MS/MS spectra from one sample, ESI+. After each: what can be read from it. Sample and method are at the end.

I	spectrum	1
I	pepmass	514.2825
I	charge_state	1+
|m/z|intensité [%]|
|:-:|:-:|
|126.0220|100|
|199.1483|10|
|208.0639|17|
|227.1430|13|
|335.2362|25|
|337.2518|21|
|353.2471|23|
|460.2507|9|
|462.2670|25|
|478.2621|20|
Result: Tentatively 7-oxo-taurodeoxycholate, CC(CCC(=O)NCCS(=O)(=O)O)C1CCC2C3C(=O)CC4CC(O)CCC4(C)C3CC(O)C12C (C26H43NO7S, [M+H]+). Class: Steroids and steroid derivatives. tR 3.3 min.
Peak assignments: 478.2621 C26H40NO5S+ (2 H2O lost); 460.2507 C26H38NO4S+ (3 H2O lost); 353.2471 C24H33O2+ (C2H11NO5S lost); 337.2518 C24H33O+ (C2H11NO6S lost); 335.2362 C24H31O+ (C2H13NO6S lost); 227.1430 C16H19O+; 208.0639 C7H14NO4S+; 199.1483 C15H19+; 126.0220 C2H8NO3S+
Candidates for C26H43NO7S [M+H]+, with the chance of each: 7-oxo-taurodeoxycholate, CC(CCC(=O)NCCS(=O)(=O)O)C1CCC2C3C(=O)CC4CC(O)CCC4(C)C3CC(O)C12C (0.65); something else (0.35)

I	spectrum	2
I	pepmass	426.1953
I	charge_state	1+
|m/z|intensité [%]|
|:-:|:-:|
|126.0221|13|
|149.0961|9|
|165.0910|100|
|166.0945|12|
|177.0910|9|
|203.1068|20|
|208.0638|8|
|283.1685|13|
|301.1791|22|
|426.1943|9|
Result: Likely formula C21H31NO6S ([M+H]+, ion C21H32NO6S+). tR 3.4 min.
Peak assignments: 426.1943 C21H32NO6S+ (precursor); 301.1791 C19H25O3+ (C2H7NO3S lost); 283.1685 C19H23O2+ (C2H9NO4S lost); 208.0638 C7H14NO4S+; 203.1068 C13H15O2+; 177.0910 C11H13O2+; 165.0910 C10H13O2+; 149.0961 C10H13O+; 126.0221 C2H8NO3S+

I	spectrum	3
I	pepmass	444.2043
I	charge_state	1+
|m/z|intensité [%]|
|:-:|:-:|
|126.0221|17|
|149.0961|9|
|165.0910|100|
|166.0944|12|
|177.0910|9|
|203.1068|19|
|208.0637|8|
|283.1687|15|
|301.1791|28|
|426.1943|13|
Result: Losses from the precursor: H2O to 426.1943. tR 3.4 min.

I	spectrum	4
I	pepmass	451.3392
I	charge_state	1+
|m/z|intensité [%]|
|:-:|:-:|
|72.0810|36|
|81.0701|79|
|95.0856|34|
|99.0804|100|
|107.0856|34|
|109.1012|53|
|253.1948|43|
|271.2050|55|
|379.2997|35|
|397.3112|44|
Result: Fragments with one fitting formula: 109.1012 C8H13+, 107.0856 C8H11+, 95.0856 C7H11+, 81.0701 C6H9+, 72.0810 C4H10N+. tR 3.4 min.

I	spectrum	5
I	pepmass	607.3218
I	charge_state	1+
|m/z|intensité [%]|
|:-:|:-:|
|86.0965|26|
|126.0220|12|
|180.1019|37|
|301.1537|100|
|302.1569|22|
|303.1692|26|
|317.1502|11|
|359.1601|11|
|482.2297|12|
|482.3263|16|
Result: Fragments with one fitting formula: 86.0965 C5H12N+. tR 3.4 min.

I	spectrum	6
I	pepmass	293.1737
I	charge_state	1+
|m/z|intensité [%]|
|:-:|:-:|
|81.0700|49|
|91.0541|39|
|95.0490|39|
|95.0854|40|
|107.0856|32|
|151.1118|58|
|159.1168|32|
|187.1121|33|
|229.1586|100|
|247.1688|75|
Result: Losses from the precursor: CH2O2 to 247.1688, CH2O2 + H2O to 229.1586. Fragments with one fitting formula: 159.1168 C12H15+, 107.0856 C8H11+, 95.0854 C7H11+, 91.0541 C7H7+, 81.0700 C6H9+. Possible markers: 91.0541 (benzyl or tropylium). tR 3.4 min.

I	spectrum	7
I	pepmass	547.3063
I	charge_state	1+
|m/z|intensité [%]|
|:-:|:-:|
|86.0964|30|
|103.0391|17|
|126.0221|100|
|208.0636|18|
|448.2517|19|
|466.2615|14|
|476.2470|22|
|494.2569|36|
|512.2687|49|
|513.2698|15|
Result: Ion formula probably C26H47N2O8S+. Another ion of the same compound would help confirm this. tR 3.4 min.
Peak assignments: 512.2687 C26H42NO7S+ (H2O + NH3 lost); 494.2569 C26H40NO6S+ (2 H2O + NH3 lost); 476.2470 C26H38NO5S+ (H9NO3 lost); 466.2615 C25H40NO5S+ (CH7NO3 lost); 448.2517 C25H38NO4S+ (CH9NO4 lost); 208.0636 C7H14NO4S+; 126.0221 C2H8NO3S+; 103.0391 C4H7O3+; 86.0964 C5H12N+

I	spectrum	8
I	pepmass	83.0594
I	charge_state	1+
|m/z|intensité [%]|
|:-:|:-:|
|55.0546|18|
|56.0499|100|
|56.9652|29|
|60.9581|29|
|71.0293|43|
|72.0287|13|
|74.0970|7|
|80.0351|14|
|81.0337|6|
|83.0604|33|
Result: Fragments with one fitting formula: 56.0499 C3H6N+, 55.0546 C4H7+. tR 3.4 min.

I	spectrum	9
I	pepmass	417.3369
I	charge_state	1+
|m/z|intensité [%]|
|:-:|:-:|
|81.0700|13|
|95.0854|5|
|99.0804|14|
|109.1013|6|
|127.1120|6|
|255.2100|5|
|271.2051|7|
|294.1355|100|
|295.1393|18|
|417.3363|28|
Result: The ion is C27H45O3+. Some main peaks are unassigned, so the spectrum may be mixed. tR 3.4 min.

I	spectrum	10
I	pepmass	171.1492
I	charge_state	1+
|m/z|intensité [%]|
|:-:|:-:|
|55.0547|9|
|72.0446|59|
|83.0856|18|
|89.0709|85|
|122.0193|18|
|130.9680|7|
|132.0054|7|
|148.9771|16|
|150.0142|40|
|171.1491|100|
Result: Tentatively 3-Cyclohexyl-1,1-dimethylurea, CN(C)C(=O)NC1CCCCC1 (C9H18N2O, [M+H]+). tR 3.5 min.
Peak assignments: 171.1491 C9H19N2O+ (precursor); 89.0709 C3H9N2O+ (C6H10 lost); 83.0856 C6H11+ (C3H8N2O lost); 72.0446 C3H6NO+ (C6H13N lost); 55.0547 C4H7+ (C5H12N2O lost)
Candidates for C9H18N2O [M+H]+, with the chance of each: 3-Cyclohexyl-1,1-dimethylurea, CN(C)C(=O)NC1CCCCC1 (0.62); something else (0.38)

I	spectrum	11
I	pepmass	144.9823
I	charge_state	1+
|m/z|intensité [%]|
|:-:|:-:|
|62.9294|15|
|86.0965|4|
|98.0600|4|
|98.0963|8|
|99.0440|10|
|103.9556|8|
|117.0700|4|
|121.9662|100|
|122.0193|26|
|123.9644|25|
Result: Likely inorganic or metal-containing ion. tR 3.5 min.

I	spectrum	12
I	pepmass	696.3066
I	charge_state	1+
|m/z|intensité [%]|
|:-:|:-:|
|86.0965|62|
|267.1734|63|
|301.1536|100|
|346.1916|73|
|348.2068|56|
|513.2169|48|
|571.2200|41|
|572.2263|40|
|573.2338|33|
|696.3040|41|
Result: Likely formula C35H45N5O8S ([M+H]+, ion C35H46N5O8S+). Class: Tetrapyrroles and derivatives. tR 3.5 min.
Peak assignments: 696.3040 C35H46N5O8S+ (precursor); 572.2263 C33H34NO8+ (C2H12N4S lost); 571.2200 C28H35N4O7S+ (C7H11NO lost); 86.0965 C5H12N+

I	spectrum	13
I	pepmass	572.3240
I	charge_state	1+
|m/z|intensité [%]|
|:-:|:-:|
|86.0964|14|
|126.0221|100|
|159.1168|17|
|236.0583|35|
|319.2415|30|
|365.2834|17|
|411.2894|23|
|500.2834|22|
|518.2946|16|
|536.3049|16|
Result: Likely formula C29H49NO8S ([M+H]+, ion C29H50NO8S+). tR 3.5 min.
Peak assignments: 536.3049 C29H46NO6S+ (2 H2O lost); 518.2946 C29H44NO5S+ (3 H2O lost); 500.2834 C29H42NO4S+ (H8O4 lost); 411.2894 C27H39O3+ (C2H11NO5S lost); 365.2834 C26H37O+; 236.0583 C8H14NO5S+; 159.1168 C12H15+; 126.0221 C2H8NO3S+; 86.0964 C5H12N+

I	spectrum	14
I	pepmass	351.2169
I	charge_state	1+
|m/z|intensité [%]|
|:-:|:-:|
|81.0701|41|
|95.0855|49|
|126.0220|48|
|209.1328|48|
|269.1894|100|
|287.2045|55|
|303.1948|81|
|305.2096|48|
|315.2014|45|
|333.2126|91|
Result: Fragments with one fitting formula: 95.0855 C7H11+, 81.0701 C6H9+. tR 3.5 min.

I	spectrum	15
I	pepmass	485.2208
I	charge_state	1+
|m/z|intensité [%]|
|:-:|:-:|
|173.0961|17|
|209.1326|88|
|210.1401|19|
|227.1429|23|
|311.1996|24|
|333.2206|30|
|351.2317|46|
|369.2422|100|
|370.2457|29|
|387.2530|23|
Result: Likely formula C24H36O8S ([M+H]+, ion C24H37O8S+). tR 3.5 min.
Peak assignments: 387.2530 C24H35O4+ (H2O4S lost); 311.1996 C21H27O2+ (C3H10O6S lost); 227.1429 C16H19O+; 210.1401 C16H18+•; 209.1326 C16H17+; 173.0961 C12H13O+

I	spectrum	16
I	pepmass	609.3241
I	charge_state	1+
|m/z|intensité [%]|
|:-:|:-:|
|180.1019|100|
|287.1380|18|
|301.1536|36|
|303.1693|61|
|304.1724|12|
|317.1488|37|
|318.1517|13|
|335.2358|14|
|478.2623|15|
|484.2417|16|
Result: Likely formula C33H44N4O7 ([M+H]+, ion C33H45N4O7+). This scan alone may not settle the call. tR 3.5 min.
Peak assignments: 484.2417 C26H34N3O6+ (C7H11NO lost); 478.2623 C32H34N2O2+•; 335.2358 C24H31O+; 317.1488 C17H21N2O4+; 303.1693 C17H23N2O3+; 301.1536 C17H21N2O3+; 287.1380 C16H19N2O3+; 180.1019 C10H14NO2+

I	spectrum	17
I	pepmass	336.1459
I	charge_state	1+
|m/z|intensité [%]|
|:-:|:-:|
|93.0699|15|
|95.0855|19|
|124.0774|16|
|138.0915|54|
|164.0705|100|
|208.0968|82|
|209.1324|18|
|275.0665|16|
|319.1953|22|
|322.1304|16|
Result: Ion formula probably C14H26NO6S+. This spectrum alone may not be enough to confirm it. tR 3.5 min.
Peak assignments: 322.1304 C13H24NO6S+ (CH2 lost); 208.0968 C11H14NO3+ (C3H12O3S lost); 164.0705 C9H10NO2+ (C5H16O4S lost); 138.0915 C8H12NO+ (C6H14O5S lost); 95.0855 C7H11+; 93.0699 C7H9+

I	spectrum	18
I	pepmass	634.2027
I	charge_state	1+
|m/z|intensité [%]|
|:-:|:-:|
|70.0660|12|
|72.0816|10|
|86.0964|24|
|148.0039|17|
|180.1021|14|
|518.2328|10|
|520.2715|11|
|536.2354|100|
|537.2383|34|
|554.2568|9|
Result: Fragments with one fitting formula: 86.0964 C5H12N+, 72.0816 C4H10N+, 70.0660 C4H8N+. tR 3.6 min.

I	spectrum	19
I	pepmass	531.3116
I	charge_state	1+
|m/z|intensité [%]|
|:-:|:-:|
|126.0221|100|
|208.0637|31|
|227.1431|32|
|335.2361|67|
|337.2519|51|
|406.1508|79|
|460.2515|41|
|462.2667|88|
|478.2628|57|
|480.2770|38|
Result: Likely formula C26H43NO7S ([M+NH4]+, ion C26H47N2O7S+). This scan alone may not settle the call. tR 3.6 min.
Peak assignments: 478.2628 C26H40NO5S+ (2 H2O + NH3 lost); 460.2515 C26H38NO4S+ (H9NO3 lost); 227.1431 C16H19O+; 208.0637 C7H14NO4S+; 126.0221 C2H8NO3S+
Candidates for C26H43NO7S [M+NH4]+, with the chance of each: CC(CCC(=O)NCCS(=O)(=O)O)C1CCC2C3C(=O)C(O)C4CC(O)CCC4(C)C3CCC12C (in silico) (0.11); 7-oxo-taurodeoxycholate, CC(CCC(=O)NCCS(=O)(=O)O)C1CCC2C3C(=O)CC4CC(O)CCC4(C)C3CC(O)C12C (0.11); something else (0.78)

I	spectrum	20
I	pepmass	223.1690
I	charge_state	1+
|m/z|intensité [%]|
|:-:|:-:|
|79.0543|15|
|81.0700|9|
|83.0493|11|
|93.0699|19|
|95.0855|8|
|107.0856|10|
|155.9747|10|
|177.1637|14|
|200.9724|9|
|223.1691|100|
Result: Likely formula C14H22O2 ([M+H]+, ion C14H23O2+). tR 3.6 min.
Peak assignments: 223.1691 C14H23O2+ (precursor); 177.1637 C13H21+ (CH2O2 lost); 107.0856 C8H11+ (C6H12O2 lost); 95.0855 C7H11+ (C7H12O2 lost); 93.0699 C7H9+ (C7H14O2 lost); 83.0493 C5H7O+ (C9H16O lost); 81.0700 C6H9+ (C8H14O2 lost); 79.0543 C6H7+ (C8H16O2 lost)

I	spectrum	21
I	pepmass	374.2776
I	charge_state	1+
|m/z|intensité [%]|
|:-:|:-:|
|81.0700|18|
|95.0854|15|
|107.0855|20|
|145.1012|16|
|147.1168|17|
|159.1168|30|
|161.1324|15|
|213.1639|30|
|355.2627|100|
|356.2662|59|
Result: The ion is C24H37O3+. The selected precursor is its M+1 isotope peak. tR 3.6 min.

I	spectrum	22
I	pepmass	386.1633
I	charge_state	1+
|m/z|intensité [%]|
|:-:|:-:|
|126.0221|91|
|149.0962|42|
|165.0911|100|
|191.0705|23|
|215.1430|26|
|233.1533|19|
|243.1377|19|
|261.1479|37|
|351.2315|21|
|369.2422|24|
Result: Likely formula C18H27NO6S ([M+H]+, ion C18H28NO6S+). tR 3.6 min.
Peak assignments: 261.1479 C16H21O3+ (C2H7NO3S lost); 243.1377 C16H19O2+ (C2H9NO4S lost); 233.1533 C15H21O2+ (C3H7NO4S lost); 215.1430 C15H19O+ (C3H9NO5S lost); 191.0705 C11H11O3+ (C7H17NO3S lost); 165.0911 C10H13O2+; 149.0962 C10H13O+; 126.0221 C2H8NO3S+
Candidates for C18H27NO6S [M+H]+, with the chance of each: alpha-CEHC taurine, Cc1c(C)c2c(c(C)c1O)CCC(C)(CCC(=O)NCCS(=O)(=O)O)O2 (0.32); something else (0.68)

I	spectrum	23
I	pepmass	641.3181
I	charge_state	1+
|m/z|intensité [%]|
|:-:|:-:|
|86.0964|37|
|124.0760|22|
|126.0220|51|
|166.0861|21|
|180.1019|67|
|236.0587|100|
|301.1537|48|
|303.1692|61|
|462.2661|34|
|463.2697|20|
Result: Fragments with one fitting formula: 86.0964 C5H12N+. Possible markers: 86.0964 (leucine or isoleucine immonium). tR 3.6 min.

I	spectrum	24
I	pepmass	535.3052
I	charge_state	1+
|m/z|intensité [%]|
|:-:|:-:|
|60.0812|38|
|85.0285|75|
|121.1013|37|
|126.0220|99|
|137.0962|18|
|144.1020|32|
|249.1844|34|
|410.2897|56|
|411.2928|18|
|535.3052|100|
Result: Likely formula C25H46N2O8S ([M+H]+, ion C25H47N2O8S+). tR 3.6 min.
Peak assignments: 535.3052 C25H47N2O8S+ (precursor); 410.2897 C23H40NO5+ (C2H7NO3S lost); 249.1844 C16H25O2+; 144.1020 C7H14NO2+; 137.0962 C9H13O+; 126.0220 C2H8NO3S+; 121.1013 C9H13+; 85.0285 C4H5O2+; 60.0812 C3H10N+
Candidates for C25H46N2O8S [M+H]+, with the chance of each: C[N+](C)(C)CC(CC(=O)[O-])OC(=O)CCCCCCCC=CCCCCCC(=O)NCCS(=O)(=O)O (in silico) (0.18); something else (0.82)

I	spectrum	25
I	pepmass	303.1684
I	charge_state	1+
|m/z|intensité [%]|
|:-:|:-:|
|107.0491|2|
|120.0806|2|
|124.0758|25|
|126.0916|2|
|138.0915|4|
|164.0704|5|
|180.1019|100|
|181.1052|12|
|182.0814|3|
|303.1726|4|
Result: Ion formula probably C17H23N2O3+. tR 3.6 min.
Peak assignments: 303.1726 C17H23N2O3+ (precursor); 180.1019 C10H14NO2+ (C7H9NO lost); 164.0704 C9H10NO2+ (C8H13NO lost); 124.0758 C7H10NO+ (C10H13NO2 lost)

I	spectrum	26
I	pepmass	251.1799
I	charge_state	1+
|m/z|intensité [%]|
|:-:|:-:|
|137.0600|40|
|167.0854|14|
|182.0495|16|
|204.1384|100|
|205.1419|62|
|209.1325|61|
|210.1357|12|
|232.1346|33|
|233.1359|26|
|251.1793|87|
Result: Ion formula probably C19H23+. Possibly formed in the source. Some main peaks are unassigned, so the spectrum may be mixed. tR 3.6 min.

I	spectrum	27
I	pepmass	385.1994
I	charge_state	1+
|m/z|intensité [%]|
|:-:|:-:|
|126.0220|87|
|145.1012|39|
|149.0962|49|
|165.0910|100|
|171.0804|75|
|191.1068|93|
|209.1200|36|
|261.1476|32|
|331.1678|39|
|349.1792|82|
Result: Ion formula probably C23H29O5+. tR 3.6 min.
Peak assignments: 349.1792 C23H25O3+ (2 H2O lost); 331.1678 C23H23O2+ (3 H2O lost); 261.1476 C16H21O3+ (C7H8O2 lost); 191.1068 C12H15O2+ (C11H14O3 lost); 171.0804 C12H11O+; 165.0910 C10H13O2+; 149.0962 C10H13O+; 145.1012 C11H13+

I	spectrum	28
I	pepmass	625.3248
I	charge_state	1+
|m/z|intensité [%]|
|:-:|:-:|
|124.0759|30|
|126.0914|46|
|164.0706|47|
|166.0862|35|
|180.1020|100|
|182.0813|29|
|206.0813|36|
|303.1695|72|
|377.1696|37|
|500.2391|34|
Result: Likely formula C33H44N4O8 ([M+H]+, ion C33H45N4O8+). Class: Tetrapyrroles and derivatives. This scan alone may not settle the call. tR 3.7 min.
Peak assignments: 500.2391 C26H34N3O7+ (C7H11NO lost); 377.1696 C19H25N2O6+; 303.1695 C17H23N2O3+; 206.0813 C11H12NO3+; 182.0813 C9H12NO3+; 180.1020 C10H14NO2+; 166.0862 C9H12NO2+; 164.0706 C9H10NO2+; 126.0914 C7H12NO+; 124.0759 C7H10NO+

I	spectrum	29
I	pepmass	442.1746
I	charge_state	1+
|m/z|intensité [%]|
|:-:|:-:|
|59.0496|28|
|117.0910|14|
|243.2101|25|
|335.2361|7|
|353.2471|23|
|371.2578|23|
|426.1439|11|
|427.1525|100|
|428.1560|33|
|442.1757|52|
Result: Fragments with one fitting formula: 59.0496 C3H7O+. tR 3.7 min.

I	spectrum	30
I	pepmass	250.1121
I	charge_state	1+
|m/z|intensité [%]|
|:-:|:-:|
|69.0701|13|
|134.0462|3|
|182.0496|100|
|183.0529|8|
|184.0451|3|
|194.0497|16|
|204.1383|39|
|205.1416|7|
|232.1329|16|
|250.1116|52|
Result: Tentatively N-(3-methylbut-2-enyl)-2-methylsulfanyl-7H-purin-6-amine, CSc1nc(NCC=C(C)C)c2[nH]cnc2n1 (C11H15N5S, [M+H]+). Class: Imidazopyrimidines. tR 3.7 min.
Peak assignments: 250.1116 C11H16N5S+ (precursor); 204.1383 C11H16N4+•; 194.0497 C7H8N5S+ (C4H8 lost); 182.0496 C6H8N5S+ (C5H8 lost); 69.0701 C5H9+ (C6H7N5S lost)
Candidates for C11H15N5S [M+H]+, with the chance of each: N-(3-methylbut-2-enyl)-2-methylsulfanyl-7H-purin-6-amine, CSc1nc(NCC=C(C)C)c2[nH]cnc2n1 (0.69); something else (0.31)

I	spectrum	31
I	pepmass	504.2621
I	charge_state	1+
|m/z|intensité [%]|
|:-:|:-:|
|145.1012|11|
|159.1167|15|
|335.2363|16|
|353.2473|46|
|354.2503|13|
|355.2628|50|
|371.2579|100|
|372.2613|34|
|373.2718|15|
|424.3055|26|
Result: The ion is C24H42NO8S+. This scan alone may not settle the call. tR 3.7 min.

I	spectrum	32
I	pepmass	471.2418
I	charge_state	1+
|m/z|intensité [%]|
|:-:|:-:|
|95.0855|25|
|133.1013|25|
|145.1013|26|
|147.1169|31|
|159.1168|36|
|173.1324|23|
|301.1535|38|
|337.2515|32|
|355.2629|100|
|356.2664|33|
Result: Ion formula probably C24H39O7S+. tR 3.7 min.
Peak assignments: 173.1324 C13H17+; 159.1168 C12H15+; 147.1169 C11H15+; 145.1013 C11H13+; 133.1013 C10H13+; 95.0855 C7H11+

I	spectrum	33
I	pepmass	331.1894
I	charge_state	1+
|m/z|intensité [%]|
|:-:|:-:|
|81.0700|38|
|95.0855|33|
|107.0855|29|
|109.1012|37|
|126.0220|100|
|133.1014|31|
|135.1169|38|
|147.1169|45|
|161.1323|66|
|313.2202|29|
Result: Fragments with one fitting formula: 161.1323 C12H17+, 147.1169 C11H15+, 135.1169 C10H15+, 133.1014 C10H13+, 109.1012 C8H13+, 107.0855 C8H11+, 95.0855 C7H11+, 81.0700 C6H9+. tR 3.7 min.

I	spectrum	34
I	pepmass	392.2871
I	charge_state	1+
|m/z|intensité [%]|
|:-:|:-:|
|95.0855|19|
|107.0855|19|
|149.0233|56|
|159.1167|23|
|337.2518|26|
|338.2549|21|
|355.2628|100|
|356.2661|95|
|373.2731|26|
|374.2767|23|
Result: The ion is C24H39O4+. The selected precursor is its M+1 isotope peak. tR 3.7 min.

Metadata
Organism or sample type: Mus musculus
Acquired on: Q-Exactive
Preparation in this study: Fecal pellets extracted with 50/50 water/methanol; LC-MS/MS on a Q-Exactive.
Sample metadata: genotype: LDLR knockout; dose: 6 weeks; cage: 5; latitude and longitude as deposited: 32.84 N, 117.26 W; treatment: intermittent hypoxia (IHH); extract: 50/50 water/methanol; medium: high-fat diet; setting: In chamber; time: collection 3; material: feces
Project: Mouse Fecal Metabolites
